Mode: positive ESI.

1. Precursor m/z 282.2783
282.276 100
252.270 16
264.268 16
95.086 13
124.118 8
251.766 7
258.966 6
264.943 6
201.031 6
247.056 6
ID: Losses from the precursor: H2O to 264.268. Ranked ion formulas (unconfirmed): C18H36NO+ (40% of fragment height). Under C18H36NO+: peaks explained: 264.268 C18H34N+, 252.270 C17H34N+, 95.086 C7H11+. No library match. tR 5.4 min.

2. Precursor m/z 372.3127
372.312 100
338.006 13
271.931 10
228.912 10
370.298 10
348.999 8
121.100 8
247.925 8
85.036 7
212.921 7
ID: Composition C21H42NO4+; not identified further. This scan alone may not settle the call. tR 5.5 min.

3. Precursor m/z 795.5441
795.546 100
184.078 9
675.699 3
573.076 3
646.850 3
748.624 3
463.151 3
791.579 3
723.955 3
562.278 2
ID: Best ion formula, uncertain: C39H80NaO14+. Another ion of the same compound would help confirm this. tR 5.7 min.

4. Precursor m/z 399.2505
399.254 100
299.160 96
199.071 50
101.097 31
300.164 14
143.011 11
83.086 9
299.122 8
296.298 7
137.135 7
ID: [M+H]+ of C18H39O7P; a weak lead is Tri(butoxyethyl)phosphate, CCCCOCCOP(=O)(OCCOCCCC)OCCOCCCC or something close to it. Likely class: Organic phosphoric acids and derivatives. This scan alone may not settle the call. Estimated probability 0.65. tR 5.9 min.
Chance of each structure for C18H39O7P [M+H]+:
- Tri(butoxyethyl)phosphate, CCCCOCCOP(=O)(OCCOCCCC)OCCOCCCC: 0.67
- tris[1-(2-methylpropoxy)ethyl] phosphate, CC(C)COC(C)OP(=O)(OC(C)OCC(C)C)OC(C)OCC(C)C: 0.06
- something else: 0.27
Peak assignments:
- 83.086 = C6H11+
- 101.097 = C6H13O+
- 143.011 = C2H8O5P+
- 199.071 = C6H16O5P+
- 299.160 = C12H28O6P+ (loss of C6H12O)
- 399.254 = C18H40O7P+ (precursor)

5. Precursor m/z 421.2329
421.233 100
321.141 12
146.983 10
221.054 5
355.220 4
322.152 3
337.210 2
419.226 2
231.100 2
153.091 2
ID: Tentatively Tri(butoxyethyl)phosphate, CCCCOCCOP(=O)(OCCOCCCC)OCCOCCCC (C18H39O7P, [M+Na]+). tR 6.0 min.

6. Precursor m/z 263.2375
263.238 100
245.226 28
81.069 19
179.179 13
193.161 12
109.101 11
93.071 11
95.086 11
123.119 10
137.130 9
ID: Composition C18H31O+; not identified further. tR 6.0 min.

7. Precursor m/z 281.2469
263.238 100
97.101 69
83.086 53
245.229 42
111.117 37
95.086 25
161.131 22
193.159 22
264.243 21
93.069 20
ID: C18H33O2+; most likely C18H32O2 as [M+H]+. No structure assigned. Likely class: Fatty Acyls. Estimated probability 0.82. tR 6.0 min.
Peak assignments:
- 83.086 = C6H11+ (loss of C12H22O2)
- 93.069 = C7H9+ (loss of C11H24O2)
- 95.086 = C7H11+ (loss of C11H22O2)
- 97.101 = C7H13+ (loss of C11H20O2)
- 111.117 = C8H15+ (loss of C10H18O2)
- 193.159 = C13H21O+ (loss of C5H12O)
- 263.238 = C18H31O+ (loss of H2O)

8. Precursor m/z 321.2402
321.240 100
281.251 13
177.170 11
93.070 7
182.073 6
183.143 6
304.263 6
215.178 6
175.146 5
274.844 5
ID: Best ion formula, uncertain: C20H33O3+. This scan alone may not settle the call. tR 6.0 min.

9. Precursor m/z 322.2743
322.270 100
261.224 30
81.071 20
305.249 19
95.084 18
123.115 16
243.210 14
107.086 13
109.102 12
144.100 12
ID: Losses from the precursor: NH3 to 305.249. Low-mass fragments fit 109.102 C8H13+, 107.086 C8H11+, 81.071 C6H9+. No confident formula. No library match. tR 6.0 min.

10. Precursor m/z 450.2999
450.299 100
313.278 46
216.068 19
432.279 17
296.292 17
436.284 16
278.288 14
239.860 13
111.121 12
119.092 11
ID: Best ion formula, uncertain: C22H45NO6P+. This scan alone may not settle the call. tR 6.0 min.

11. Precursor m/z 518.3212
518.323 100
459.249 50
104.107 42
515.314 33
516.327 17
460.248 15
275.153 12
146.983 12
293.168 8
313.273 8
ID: A weak lead: LPC 16:0, C24H50NO7P, [M+Na]+. Estimated probability 0.62. tR 6.1 min.
Peak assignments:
- 104.107 = C5H14NO+
- 146.983 = C4H4O4P+
- 313.273 = C19H37O3+
- 459.249 = C21H41NaO7P+ (loss of C3H9N)
- 518.323 = C24H50NNaO7P+ (precursor)

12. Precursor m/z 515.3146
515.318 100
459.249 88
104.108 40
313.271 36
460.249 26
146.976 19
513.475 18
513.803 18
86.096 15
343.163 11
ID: Low-mass fragments fit 104.108 C5H14NO+, 86.096 C5H12N+. No confident formula. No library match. tR 6.1 min.

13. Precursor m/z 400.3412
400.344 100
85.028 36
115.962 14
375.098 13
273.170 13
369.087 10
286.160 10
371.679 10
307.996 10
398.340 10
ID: Best ion formula, uncertain: C23H46NO4+. tR 6.1 min.

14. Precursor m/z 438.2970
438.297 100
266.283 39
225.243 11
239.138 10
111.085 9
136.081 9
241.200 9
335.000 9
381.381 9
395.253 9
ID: Composition C21H45NO6P+; not identified further. This scan alone may not settle the call. tR 6.2 min.

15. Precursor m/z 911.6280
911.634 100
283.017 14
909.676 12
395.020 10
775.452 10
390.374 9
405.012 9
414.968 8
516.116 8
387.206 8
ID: Best ion formula, uncertain: C45H92NaO16+. Another ion of the same compound would help confirm this. tR 6.2 min.

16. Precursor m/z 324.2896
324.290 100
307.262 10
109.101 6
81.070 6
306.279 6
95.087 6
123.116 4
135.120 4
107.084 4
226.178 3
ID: A weak lead: NAE 18:2, C20H37NO2, [M+H]+. Estimated probability 0.53. tR 6.4 min.
Peak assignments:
- 81.070 = C6H9+
- 95.087 = C7H11+
- 107.084 = C8H11+
- 109.101 = C8H13+
- 123.116 = C9H15+
- 306.279 = C20H36NO+ (loss of H2O)
- 307.262 = C20H35O2+ (loss of NH3)
- 324.290 = C20H38NO2+ (precursor)

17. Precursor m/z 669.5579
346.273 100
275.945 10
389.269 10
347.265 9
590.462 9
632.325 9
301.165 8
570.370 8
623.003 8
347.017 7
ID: Best ion formula, uncertain: C40H74N2NaO4+. This scan alone may not settle the call. Estimated probability 0.82. tR 6.4 min.
Peak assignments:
- 347.265 = C19H36N2NaO2+

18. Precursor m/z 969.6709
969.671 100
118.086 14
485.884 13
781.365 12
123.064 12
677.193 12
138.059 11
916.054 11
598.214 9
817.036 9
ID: Composition C48H98NaO17+; not identified further. Another ion of the same compound would help confirm this. tR 6.4 min.

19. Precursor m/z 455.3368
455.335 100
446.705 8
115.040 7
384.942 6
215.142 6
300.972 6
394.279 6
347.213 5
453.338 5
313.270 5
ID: Best ion formula, uncertain: C24H48NaO6+. This scan alone may not settle the call. tR 6.4 min.

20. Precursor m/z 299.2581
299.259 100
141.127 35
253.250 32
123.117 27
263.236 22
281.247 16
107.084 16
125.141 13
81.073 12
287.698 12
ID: Composition C18H35O3+; not identified further. tR 6.5 min.

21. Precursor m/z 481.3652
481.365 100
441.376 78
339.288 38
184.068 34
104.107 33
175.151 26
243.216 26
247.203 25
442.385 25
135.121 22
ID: Low-mass fragments fit 104.107 C5H14NO+. No confident formula. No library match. tR 6.5 min.

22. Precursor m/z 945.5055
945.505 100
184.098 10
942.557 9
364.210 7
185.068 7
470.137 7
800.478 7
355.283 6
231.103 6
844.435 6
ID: Best ion formula, uncertain: C45H78NaO19+. Another ion of the same compound would help confirm this. tR 6.5 min.

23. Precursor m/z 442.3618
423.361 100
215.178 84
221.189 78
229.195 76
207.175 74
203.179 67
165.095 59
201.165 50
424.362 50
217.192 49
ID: No confident formula. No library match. tR 6.5 min.

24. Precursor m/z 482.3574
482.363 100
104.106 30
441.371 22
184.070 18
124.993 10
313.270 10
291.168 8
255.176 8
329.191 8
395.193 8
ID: Best ion formula, uncertain: C24H53NO6P+. This scan alone may not settle the call. tR 6.5 min.

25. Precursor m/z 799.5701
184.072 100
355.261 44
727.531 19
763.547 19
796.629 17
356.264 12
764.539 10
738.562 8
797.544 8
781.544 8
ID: Losses from the precursor: 2 H2O to 763.547. No confident formula. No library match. tR 6.5 min.

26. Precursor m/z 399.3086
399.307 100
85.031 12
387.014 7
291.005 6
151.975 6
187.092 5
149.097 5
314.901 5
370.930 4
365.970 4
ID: Best ion formula, uncertain: C21H44NaO5+. Another ion of the same compound would help confirm this. tR 6.6 min.

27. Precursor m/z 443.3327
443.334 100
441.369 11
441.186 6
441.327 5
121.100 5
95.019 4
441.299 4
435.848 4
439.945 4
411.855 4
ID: Best ion formula, uncertain: C23H48NaO6+. Another ion of the same compound would help confirm this. tR 6.6 min.

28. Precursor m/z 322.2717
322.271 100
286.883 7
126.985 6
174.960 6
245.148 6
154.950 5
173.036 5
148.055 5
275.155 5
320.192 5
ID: Best ion formula, uncertain: C20H36NO2+. This scan alone may not settle the call. tR 6.6 min.

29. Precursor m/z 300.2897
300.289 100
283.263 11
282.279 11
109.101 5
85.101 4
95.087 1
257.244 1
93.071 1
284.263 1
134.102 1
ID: [M+H]+ of C18H37NO2; probably Palmitoylethanolamide, CCCCCCCCCCCCCCCC(=O)NCCO or a near isomer. Estimated probability 0.70. tR 6.6 min.
Chance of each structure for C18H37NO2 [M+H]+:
- Palmitoylethanolamide, CCCCCCCCCCCCCCCC(=O)NCCO: 0.26
- something else: 0.74
Peak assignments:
- 85.101 = C6H13+
- 93.071 = C7H9+
- 109.101 = C8H13+ (loss of C10H25NO2)
- 282.279 = C18H36NO+ (loss of H2O)
- 283.263 = C18H35O2+ (loss of NH3)
- 300.289 = C18H38NO2+ (precursor)

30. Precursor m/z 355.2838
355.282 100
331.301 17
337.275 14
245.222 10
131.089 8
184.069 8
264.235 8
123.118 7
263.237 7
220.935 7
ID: Losses from the precursor: H2O to 337.275. No confident formula. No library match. tR 6.7 min.

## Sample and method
Organism: Homo sapiens
Instrument: impact
Clinical group: healthy
Extract: ethanol-water (9:1)
Method: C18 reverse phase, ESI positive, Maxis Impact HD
Time: day 18
Material: feces
Project: Malawi Legume Study
Keywords: Stool, metabolomics
Accession: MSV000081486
